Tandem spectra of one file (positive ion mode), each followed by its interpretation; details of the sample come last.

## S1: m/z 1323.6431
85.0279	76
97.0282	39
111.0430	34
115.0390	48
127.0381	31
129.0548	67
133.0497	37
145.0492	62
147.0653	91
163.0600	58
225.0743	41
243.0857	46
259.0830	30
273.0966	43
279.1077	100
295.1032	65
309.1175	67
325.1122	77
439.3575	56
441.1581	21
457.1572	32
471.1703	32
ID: Likely CC1OC(OC2CCC3(C)C(CCC4(C)C3CC=C3C5CC(C)(C)CCC5(C(=O)OC5OC(CO)C(OC6OC(COC7OCC(O)C(O)C7O)C(O)C(O)C6O)C(O)C5O)CCC34C)C2(C)C)C(O)C(O)C1OC1OCC(OC2OCC(O)C(O)C2O)C(O)C1O or a close isomer (C63H102O29, [M+H]+). Likely class: Prenol lipids. (p = 0.83). tR 173 s.
Peak formulas, by exact mass: 85.0279 = C4H5O2+; 97.0282 = C5H5O2+; 111.0430 = C6H7O2+; 115.0390 = C5H7O3+; 127.0381 = C6H7O3+; 129.0548 = C6H9O3+; 133.0497 = C5H9O4+; 145.0492 = C6H9O4+; 147.0653 = C6H11O4+; 163.0600 = C6H11O5+; 225.0743 = C11H13O5+; 243.0857 = C11H15O6+; 259.0830 = C11H15O7+; 273.0966 = C12H17O7+; 279.1077 = C11H19O8+; 295.1032 = C11H19O9+; 309.1175 = C12H21O9+; 325.1122 = C12H21O10+; 439.3575 = C30H47O2+
Possible structures for C63H102O29 [M+H]+ (probability): CC1OC(OC2CCC3(C)C(CCC4(C)C3CC=C3C5CC(C)(C)CCC5(C(=O)OC5OC(CO)C(OC6OC(COC7OCC(O)C(O)C7O)C(O)C(O)C6O)C(O)C5O)CCC34C)C2(C)C)C(O)C(O)C1OC1OCC(OC2OCC(O)C(O)C2O)C(O)C1O: 0.22; CC1OC(OC2C(OC(=O)C34CCC(C)(C)CC3C3=CCC5C6(C)CCC(OC7OC(CO)C(O)C(O)C7OC7OC(CO)C(O)C(O)C7O)C(C)(C)C6CCC5(C)C3(C)CC4)OCC(O)C2O)C(O)C(O)C1OC1OCC(O)C(OC2OCC(O)C(O)C2O)C1O: 0.19; Mimonoside B, CC1OC(OC2C(OC3C(O)C(OC4C(OC5CCC6(C)C(CCC7(C)C6CC=C6C8CC(C)(C)CCC8(C(=O)O)CCC67C)C5(C)C)OC(CO)C(OC5OCC(O)C(O)C5O)C4O)OC(C4OCC(O)C(O)C4O)C3O)OC(CO)C(O)C2O)C(O)C(O)C1O: 0.13; CC1OC(OC2CCC3(C)C(CCC4(C)C3CC=C3C5CC(C)(C)CCC5(C(=O)OC5OC(CO)C(OC6OCC(OC7OCC(O)C(O)C7O)C(O)C6O)C(O)C5O)CCC34C)C2(C)C)C(O)C(O)C1OC1OC(CO)C(O)C(OC2OCC(O)C(O)C2O)C1O: 0.07; CC1OC(OC2CCC3(C)C(CCC4(C)C3CC=C3C5CC(C)(C)CCC5(C(=O)OC5OC(CO)C(OC6OCC(OC7OC(CO)C(O)C(O)C7O)C(OC7OCC(O)C(O)C7O)C6O)C(O)C5O)CCC34C)C2(C)C)C(O)C(O)C1OC1OCC(O)C(O)C1O: 0.06; not listed: 0.33

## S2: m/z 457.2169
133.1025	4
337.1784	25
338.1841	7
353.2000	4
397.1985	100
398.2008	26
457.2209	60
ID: Best ion formula, uncertain: C24H34NaO7+. (p = 0.54). tR 215 s.
Peak formulas, by exact mass: 353.2000 = C19H29O6+; 397.1985 = C22H30NaO5+; 457.2209 = precursor

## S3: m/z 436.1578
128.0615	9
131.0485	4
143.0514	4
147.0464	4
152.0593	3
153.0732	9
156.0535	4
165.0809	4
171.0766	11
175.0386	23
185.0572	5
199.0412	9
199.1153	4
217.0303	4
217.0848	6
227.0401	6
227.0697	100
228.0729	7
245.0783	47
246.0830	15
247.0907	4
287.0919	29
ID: C21H26NO9+; most likely C21H22O9 as [M+NH4]+. No structure assigned. Likely class: Coumarins and derivatives. (p = 0.90). tR 188 s.
Peak formulas, by exact mass: 175.0386 = C10H7O3+; 217.0848 = C13H13O3+; 227.0401 = C6H11O9+; 227.0697 = C14H11O3+; 245.0783 = C14H13O4+; 287.0919 = C16H15O5+

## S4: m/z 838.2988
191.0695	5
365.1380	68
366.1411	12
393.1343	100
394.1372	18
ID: [2M+NH4]+ of C23H22O7; best candidate, uncertain: COc1c2c(cc3oc4c(CCC(C)(C)O)ccc(O)c4c(=O)c13)OC1OC=CC21. Another ion of the same compound would help confirm this. (p = 0.65). tR 209 s.
Peak formulas, by exact mass: 191.0695 = C11H11O3+; 365.1380 = C22H21O5+; 393.1343 = C23H21O6+

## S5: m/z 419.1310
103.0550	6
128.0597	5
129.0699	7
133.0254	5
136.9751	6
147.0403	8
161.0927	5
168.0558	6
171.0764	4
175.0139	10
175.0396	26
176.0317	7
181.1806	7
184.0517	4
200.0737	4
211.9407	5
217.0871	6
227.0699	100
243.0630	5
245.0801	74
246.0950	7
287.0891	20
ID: Best ion formula, uncertain: C21H23O9+. (p = 0.56). tR 189 s.
Peak formulas, by exact mass: 103.0550 = C8H7+; 129.0699 = C10H9+; 175.0396 = C10H7O3+; 217.0871 = C13H13O3+; 227.0699 = C14H11O3+; 243.0630 = C14H11O4+; 245.0801 = C14H13O4+; 287.0891 = C16H15O5+

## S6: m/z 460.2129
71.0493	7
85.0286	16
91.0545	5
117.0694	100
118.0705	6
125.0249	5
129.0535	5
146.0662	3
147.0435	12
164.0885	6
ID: [M+NH4]+ of C21H30O10; a weak lead is CC1OC(OCC2OC(OCC=Cc3ccccc3)C(O)C(O)C2O)C(O)C(O)C1O or something close to it. (p = 0.51). tR 132 s.
Peak formulas, by exact mass: 71.0493 = C4H7O+; 85.0286 = C4H5O2+; 91.0545 = C7H7+; 117.0694 = C9H9+; 125.0249 = C6H5O3+; 129.0535 = C6H9O3+; 147.0435 = C9H7O2+
Possible structures for C21H30O10 [M+NH4]+ (probability): CC1OC(OCC2OC(OCC=Cc3ccccc3)C(O)C(O)C2O)C(O)C(O)C1O: 0.33; not listed: 0.67

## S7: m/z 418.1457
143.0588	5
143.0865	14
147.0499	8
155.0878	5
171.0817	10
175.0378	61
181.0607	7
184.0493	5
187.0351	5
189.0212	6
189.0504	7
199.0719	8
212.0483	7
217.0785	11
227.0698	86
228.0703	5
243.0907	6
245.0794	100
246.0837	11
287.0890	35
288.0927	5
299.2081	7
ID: Best ion formula, uncertain: C21H24NO8+. (p = 0.54). tR 201 s.
Peak formulas, by exact mass: 143.0865 = C11H11+; 171.0817 = C12H11O+; 175.0378 = C10H7O3+; 227.0698 = C14H11O3+; 245.0794 = C14H13O4+; 287.0890 = C16H15O5+

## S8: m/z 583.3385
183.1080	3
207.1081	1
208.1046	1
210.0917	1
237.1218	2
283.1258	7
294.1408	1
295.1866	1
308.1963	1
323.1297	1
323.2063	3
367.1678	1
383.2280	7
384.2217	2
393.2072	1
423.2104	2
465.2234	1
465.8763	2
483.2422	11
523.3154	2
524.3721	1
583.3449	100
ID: [M+Na]+ of C25H48N6O8; best candidate, uncertain: deferoxamine, CC(=O)N(O)CCCCCNC(=O)CCC(=O)N(O)CCCCCNC(=O)CCC(=O)N(O)CCCCCN. Likely class: Fatty Acyls. (p = 0.64). tR 114 s.
Peak formulas, by exact mass: 183.1080 = C4H15N4O4+; 210.0917 = C14H12NO+; 367.1678 = C13H24N6NaO5+; 465.2234 = C21H34N2NaO8+; 483.2422 = C20H36N4NaO8+; 583.3449 = precursor
Possible structures for C25H48N6O8 [M+Na]+ (probability): deferoxamine, CC(=O)N(O)CCCCCNC(=O)CCC(=O)N(O)CCCCCNC(=O)CCC(=O)N(O)CCCCCN: 0.64; CCCC(CNC(=O)CCC(=O)N(O)CCCCCN)N(O)C(=O)CCC(=O)NCCCCCN(O)C(C)=O: 0.09; CC(=O)N(O)CCCCCNC(=O)CCC(=O)N(O)CCCCCN(CCCCCN)C(=O)CCC(=O)NO: 0.05; not listed: 0.22

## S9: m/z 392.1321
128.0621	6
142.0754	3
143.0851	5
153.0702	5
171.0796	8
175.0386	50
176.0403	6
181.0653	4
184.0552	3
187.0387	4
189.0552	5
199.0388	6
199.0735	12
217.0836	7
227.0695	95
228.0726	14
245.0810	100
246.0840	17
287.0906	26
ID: C19H22NO8+; most likely C19H18O8 as [M+NH4]+. No structure assigned. Likely class: Coumarins and derivatives. (p = 0.86). tR 196 s.
Peak formulas, by exact mass: 143.0851 = C11H11+; 153.0702 = C12H9+; 171.0796 = C12H11O+; 175.0386 = C10H7O3+; 181.0653 = C13H9O+; 189.0552 = C11H9O3+; 199.0388 = C12H7O3+; 199.0735 = C13H11O2+; 217.0836 = C13H13O3+; 227.0695 = C14H11O3+; 245.0810 = C14H13O4+; 287.0906 = C16H15O5+
Possible structures for C19H18O8 [M+NH4]+ (probability): C=C(OC1c2c(ccc3ccc(=O)oc23)OC(C)(C)C1OC(C)=O)C(=O)O (in silico): 0.07; CC(=O)OC1C(OC(=O)C(C)=O)c2c(ccc3ccc(=O)oc23)OC1(C)C (in silico): 0.05; not listed: 0.88

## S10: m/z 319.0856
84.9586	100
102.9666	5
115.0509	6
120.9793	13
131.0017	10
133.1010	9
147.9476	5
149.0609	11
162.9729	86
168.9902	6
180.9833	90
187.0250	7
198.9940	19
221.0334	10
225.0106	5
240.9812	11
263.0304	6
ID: Reads as calcium adduct ion (CaC7H23N2O7S+). (p = 0.54). tR 134 s.

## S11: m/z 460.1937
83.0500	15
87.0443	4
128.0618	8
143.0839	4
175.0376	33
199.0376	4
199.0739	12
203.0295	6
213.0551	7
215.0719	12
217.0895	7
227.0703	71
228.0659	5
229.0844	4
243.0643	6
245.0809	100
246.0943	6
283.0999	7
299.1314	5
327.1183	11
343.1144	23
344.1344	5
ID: C24H30NO8+; most likely C24H26O8 as [M+NH4]+. No structure assigned. (p = 0.76). tR 228 s.
Peak formulas, by exact mass: 83.0500 = C5H7O+; 87.0443 = C4H7O2+; 143.0839 = C11H11+; 175.0376 = C10H7O3+; 199.0376 = C12H7O3+; 199.0739 = C13H11O2+; 213.0551 = C13H9O3+; 215.0719 = C13H11O3+; 227.0703 = C14H11O3+; 228.0659 = C13H10NO3+; 229.0844 = C14H13O3+; 243.0643 = C14H11O4+; 245.0809 = C14H13O4+; 283.0999 = C17H15O4+; 343.1144 = C19H19O6+; 344.1344 = C15H22NO8+
Possible structures for C24H26O8 [M+NH4]+ (probability): CC=C(C)C(=O)OC1C(OC(=O)C2(C)OC2C)c2c(ccc3ccc(=O)oc23)OC1(C)C: 0.10; not listed: 0.90

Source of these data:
MS platform: Maxis II HD Bruker q-TOF
Run type: standard
Material: 3-hydroxy-5-methoxy-3-methoxycarbonyl-5-oxopentanoic acid
Study: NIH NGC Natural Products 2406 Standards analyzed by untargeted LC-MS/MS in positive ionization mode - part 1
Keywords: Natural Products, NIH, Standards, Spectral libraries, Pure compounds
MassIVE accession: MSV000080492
